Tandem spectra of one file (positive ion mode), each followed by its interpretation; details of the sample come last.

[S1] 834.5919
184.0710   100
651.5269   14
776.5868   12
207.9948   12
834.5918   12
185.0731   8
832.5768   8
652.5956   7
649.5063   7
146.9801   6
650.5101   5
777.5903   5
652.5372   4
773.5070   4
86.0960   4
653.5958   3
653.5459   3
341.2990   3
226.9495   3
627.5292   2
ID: Best ion formula, uncertain: C48H83NO8P+. What was isolated is the M+2 isotope of that ion. Observed at 530 s.

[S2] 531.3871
531.3870   100 C27H56NaO8+ (precursor)
311.2948   18 C20H39O2+
312.2976   4
102.0918   2
408.3457   1
349.1825   1 C14H30NaO8+ loss of C13H26
142.0847   1
331.2190   1
409.3499   1
313.3048   1
ID: C27H56NaO8+; most likely C27H56O8 as [M+Na]+. No structure assigned. Another ion of the same compound would help confirm this. Observed at 455 s.

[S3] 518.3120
438.3553   100 C24H49NNaO4+ loss of SO3
439.3590   29
132.1019   19 C6H14NO2+
311.2945   9 C20H39O2+
398.3651   4
440.3603   3
ID: C24H49NNaO7S+; most likely C24H49NO7S as [M+Na]+. No structure assigned. Observed at 451 s.
Structure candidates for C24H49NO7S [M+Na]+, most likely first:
CCCCCCCCCCCCCCCCCC(=O)OCCN(CCO)CCOS(=O)(=O)O (in silico), p=0.21
something else, p=0.79

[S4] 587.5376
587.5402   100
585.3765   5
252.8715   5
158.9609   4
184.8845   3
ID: Likely inorganic or metal-containing ion. Observed at 572 s.

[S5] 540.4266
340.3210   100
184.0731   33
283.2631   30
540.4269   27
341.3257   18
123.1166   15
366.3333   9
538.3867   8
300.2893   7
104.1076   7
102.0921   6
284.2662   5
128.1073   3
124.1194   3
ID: Small ions: 123.1166 C9H15+, 104.1076 C5H14NO+, 102.0921 C5H12NO+. Observed at 440 s.

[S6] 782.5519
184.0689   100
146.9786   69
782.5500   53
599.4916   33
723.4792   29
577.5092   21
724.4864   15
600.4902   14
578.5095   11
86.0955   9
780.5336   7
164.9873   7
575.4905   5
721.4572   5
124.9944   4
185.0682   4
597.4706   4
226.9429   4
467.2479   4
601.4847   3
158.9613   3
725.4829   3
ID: Precursor loses C3H9N to 723.4792. Small ions: 86.0955 C5H12N+. Observed at 583 s.

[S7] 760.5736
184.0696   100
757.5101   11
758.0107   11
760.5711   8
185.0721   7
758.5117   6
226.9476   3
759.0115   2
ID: Best ion formula, uncertain: C42H81NO8P+. What was isolated is the M+2 isotope of that ion. Observed at 567 s.

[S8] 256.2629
256.2637   100 C16H34NO+ (precursor)
88.0741   10
102.0910   10 C5H12NO+ loss of C11H22
130.1221   5 C7H16NO+ loss of C9H18
ID: C16H34NO+; most likely C16H33NO as [M+H]+. No structure assigned. Likely class: Fatty Acyls. Observed at 460 s.
Structure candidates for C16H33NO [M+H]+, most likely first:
Palmitamide, CCCCCCCCCCCCCCCC(N)=O, p=0.10
N-ethyltetradecanamide, CCCCCCCCCCCCCC(=O)NCC, p=0.05
N-methylpentadecanamide, CCCCCCCCCCCCCCC(=O)NC, p=0.05
something else, p=0.80

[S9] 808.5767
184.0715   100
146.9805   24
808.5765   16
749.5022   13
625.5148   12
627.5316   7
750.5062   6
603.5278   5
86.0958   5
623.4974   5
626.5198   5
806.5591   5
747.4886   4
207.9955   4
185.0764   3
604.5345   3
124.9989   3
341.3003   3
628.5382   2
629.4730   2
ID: Best ion formula, uncertain: C46H81NO8P+. What was isolated is the M+2 isotope of that ion. Observed at 508 s.

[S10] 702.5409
184.0719   100 C9H12O4+•
339.2870   41
226.9487   16
340.2878   13
699.4565   8
313.2736   8 C19H37O3+
364.2594   7 C18H39NO4P+
185.0723   6
265.2503   5
670.4524   5
699.9646   4
97.0981   3
95.0854   3
158.9619   3
124.9984   3
308.2929   3
314.2777   3
562.5231   3
121.0985   3
267.2802   3
279.2679   3
362.9149   2
ID: Ion formula C39H77NO7P+; adduct and structure open. This scan alone may not settle the call. Observed at 520 s.

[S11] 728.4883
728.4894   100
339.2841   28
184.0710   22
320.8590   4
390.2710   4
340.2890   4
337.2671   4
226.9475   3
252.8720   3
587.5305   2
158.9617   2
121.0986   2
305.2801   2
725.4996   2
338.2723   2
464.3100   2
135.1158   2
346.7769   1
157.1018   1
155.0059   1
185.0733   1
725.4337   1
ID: Best ion formula, uncertain: C39H71NO9P+. This scan alone may not settle the call. Observed at 549 s.

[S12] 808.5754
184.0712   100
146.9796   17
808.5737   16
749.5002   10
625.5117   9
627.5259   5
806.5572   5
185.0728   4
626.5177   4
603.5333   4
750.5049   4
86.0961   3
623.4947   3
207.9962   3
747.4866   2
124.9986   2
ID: Best ion formula, uncertain: C46H81NO8P+. What was isolated is the M+2 isotope of that ion. Observed at 534 s.

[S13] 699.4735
699.4730   100 C37H68N2O8P+ (precursor)
339.2885   8 C21H39O3+
226.9479   5
184.0703   4
215.1417   2 C15H19O+
697.4785   2
340.2976   2
158.9640   2
364.2605   2 C18H39NO4P+
ID: Best ion formula, uncertain: C37H68N2O8P+. Observed at 535 s.

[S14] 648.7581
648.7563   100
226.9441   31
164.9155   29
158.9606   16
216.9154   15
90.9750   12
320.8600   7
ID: Likely inorganic or metal-containing ion. Observed at 597 s.

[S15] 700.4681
184.0720   100 C9H12O4+•
700.4668   16 C36H72KNO7P+ (precursor)
339.2894   15 C21H39O3+
125.0025   3
226.9503   3
313.2767   3
364.2610   2
561.5242   2
ID: Best ion formula, uncertain: C36H72KNO7P+. Another ion of the same compound would help confirm this. Observed at 489 s.

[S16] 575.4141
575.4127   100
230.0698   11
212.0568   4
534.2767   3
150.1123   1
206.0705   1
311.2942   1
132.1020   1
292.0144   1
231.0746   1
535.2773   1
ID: Best ion formula, uncertain: C29H60NaO9+. Another ion of the same compound would help confirm this. Observed at 455 s.

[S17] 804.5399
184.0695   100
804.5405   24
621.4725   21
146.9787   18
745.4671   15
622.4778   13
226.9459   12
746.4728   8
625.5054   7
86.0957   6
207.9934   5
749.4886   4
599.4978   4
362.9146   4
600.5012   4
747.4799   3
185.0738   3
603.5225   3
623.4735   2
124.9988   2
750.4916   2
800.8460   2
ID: Precursor loses C3H9N to 745.4671. Small ions: 86.0957 C5H12N+. Observed at 566 s.

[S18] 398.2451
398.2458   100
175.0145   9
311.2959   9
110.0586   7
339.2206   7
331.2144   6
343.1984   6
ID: Ion formula C26H33NNaO+; adduct and structure open. Another ion of the same compound would help confirm this. Observed at 457 s.

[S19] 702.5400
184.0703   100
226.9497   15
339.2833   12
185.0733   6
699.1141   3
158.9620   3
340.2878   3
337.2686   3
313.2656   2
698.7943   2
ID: Best ion formula, uncertain: C39H77NO7P+. This scan alone may not settle the call. Observed at 555 s.

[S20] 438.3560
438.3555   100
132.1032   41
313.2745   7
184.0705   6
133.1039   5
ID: Best ion formula, uncertain: C24H49NNaO4+. This scan alone may not settle the call. Observed at 439 s.

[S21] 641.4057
641.4041   100 C36H58NaO8+ (precursor)
283.2614   69 C18H35O2+
311.2922   24
255.2310   23 C16H31O2+
639.3884   22
284.2656   14
312.2957   5
256.2333   5
285.2655   2
ID: Best ion formula, uncertain: C36H58NaO8+. This scan alone may not settle the call. Observed at 500 s.

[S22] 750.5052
750.5063   100 C40H74NNaO8P+ (precursor)
184.0702   42
361.2715   27
707.4951   15 C39H73NaO7P+ loss of HNCO
164.0048   11
747.5049   11
362.2721   11
226.9480   10
120.9635   9
185.0745   9
748.4966   9
392.2910   8
305.2815   8 C19H38NaO+
307.2924   7
611.5267   7
694.5148   7
708.4979   6
606.5405   6
203.1712   5
387.2763   5
157.0984   5
216.9194   5
ID: Best ion formula, uncertain: C40H74NNaO8P+. Observed at 545 s.

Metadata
Organism or sample type: Mus musculus
Mass spectrometer: impact
Preparation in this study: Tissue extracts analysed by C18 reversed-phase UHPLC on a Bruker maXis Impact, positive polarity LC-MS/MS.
Material: vagina
Treatment: Trichomonas colonization
Method: C18 RP-UHPLC positive maXis Impact
MassIVE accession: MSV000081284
